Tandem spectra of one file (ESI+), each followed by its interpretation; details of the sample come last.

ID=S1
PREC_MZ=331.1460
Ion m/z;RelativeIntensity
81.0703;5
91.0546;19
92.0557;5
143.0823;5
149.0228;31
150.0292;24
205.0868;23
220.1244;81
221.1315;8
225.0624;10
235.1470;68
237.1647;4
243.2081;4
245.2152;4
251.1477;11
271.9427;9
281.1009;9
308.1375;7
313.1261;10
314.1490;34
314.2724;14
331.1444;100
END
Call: Fragments with one fitting formula: 91.0546 C7H7+, 81.0703 C6H9+. Possible markers: 91.0546 (benzyl or tropylium). Retention time: 2.4 min.

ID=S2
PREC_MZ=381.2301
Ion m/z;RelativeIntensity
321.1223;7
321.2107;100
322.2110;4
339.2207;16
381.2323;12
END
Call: Neutral losses: C2H2O to 339.2207, C2H4O2 to 321.2107. Formula candidates: C18H37O6S+ 0.14. Retention time: 2.4 min.

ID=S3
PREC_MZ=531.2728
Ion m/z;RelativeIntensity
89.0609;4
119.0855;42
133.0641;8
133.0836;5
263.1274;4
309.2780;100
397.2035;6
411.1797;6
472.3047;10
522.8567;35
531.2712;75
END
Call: Tentative composition C33H39O6+. Another ion of the same compound would help confirm this. Retention time: 2.4 min.

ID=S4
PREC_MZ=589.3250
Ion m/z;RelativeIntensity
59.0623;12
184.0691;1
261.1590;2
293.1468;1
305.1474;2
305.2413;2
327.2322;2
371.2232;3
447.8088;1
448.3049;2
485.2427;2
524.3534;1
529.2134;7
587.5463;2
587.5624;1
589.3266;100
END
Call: Tentative composition C35H45N2O6+. Another ion of the same compound would help confirm this. Retention time: 2.4 min.

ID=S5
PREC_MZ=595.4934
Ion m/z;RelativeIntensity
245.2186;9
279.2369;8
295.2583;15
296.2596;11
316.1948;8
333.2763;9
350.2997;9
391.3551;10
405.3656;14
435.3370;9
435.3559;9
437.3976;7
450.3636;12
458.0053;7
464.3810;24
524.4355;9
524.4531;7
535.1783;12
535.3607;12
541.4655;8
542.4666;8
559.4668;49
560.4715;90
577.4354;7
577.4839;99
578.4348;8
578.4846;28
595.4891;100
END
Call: Neutral losses: H2O to 577.4839. Tentative composition C36H67O6+. A better scan would help confirm this. Retention time: 2.4 min.

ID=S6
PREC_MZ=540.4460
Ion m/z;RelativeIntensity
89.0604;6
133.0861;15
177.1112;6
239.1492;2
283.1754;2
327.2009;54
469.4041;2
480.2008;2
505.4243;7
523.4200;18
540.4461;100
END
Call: Neutral losses: NH3 to 523.4200. Assigned ions: 523.4200 C28H59O8+, 327.2009 C14H31O8+, 283.1754 C12H27O7+. Ion C28H62NO8+, likely [M+NH4]+ of C28H58O8; structure open. Retention time: 2.4 min.
Candidates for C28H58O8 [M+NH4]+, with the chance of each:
CCCCCCCCCCCCCCOCCOCCOCCOCCOCCOCCOCCO (26%)
CCCCCCCCCCCCC(C)OCCOCCOCCOCCOCCOCCOCCO (in silico) (6%)
other (68%)

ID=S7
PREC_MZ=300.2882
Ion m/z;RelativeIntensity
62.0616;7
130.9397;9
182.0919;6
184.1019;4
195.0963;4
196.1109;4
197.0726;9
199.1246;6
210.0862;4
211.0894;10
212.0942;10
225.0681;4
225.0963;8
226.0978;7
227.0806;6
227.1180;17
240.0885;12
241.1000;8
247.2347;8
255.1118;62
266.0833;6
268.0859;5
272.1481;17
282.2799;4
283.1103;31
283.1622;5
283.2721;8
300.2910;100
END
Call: Tentative composition C18H38NO2+. Retention time: 2.5 min.

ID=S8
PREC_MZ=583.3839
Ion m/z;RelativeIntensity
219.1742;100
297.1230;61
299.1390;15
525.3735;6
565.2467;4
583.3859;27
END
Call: Peaks explained: 299.1390 C17H19N2O3+, 297.1230 C17H17N2O3+, 219.1742 C15H23O+. Tentative composition C33H51N4O5+. Retention time: 2.5 min.
Candidates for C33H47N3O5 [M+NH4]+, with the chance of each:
CC(C)(C)c1cc(Cn2c(=O)[nH]c(=O)n(Cc3cc(C(C)(C)C)c(O)c(C(C)(C)C)c3)c2=O)cc(C(C)(C)C)c1O (46%)
other (54%)

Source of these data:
Sample origin: Homo sapiens
Study design: Lipidomics of retinal exudates in Coats disease, comparing subretinal fluid and cyst/blood-derived material with plasma from patients and a control. Pooled plasma, lipid standards and experiment pools serve as quality and reference samples.
Clinical group: Coats disease
Data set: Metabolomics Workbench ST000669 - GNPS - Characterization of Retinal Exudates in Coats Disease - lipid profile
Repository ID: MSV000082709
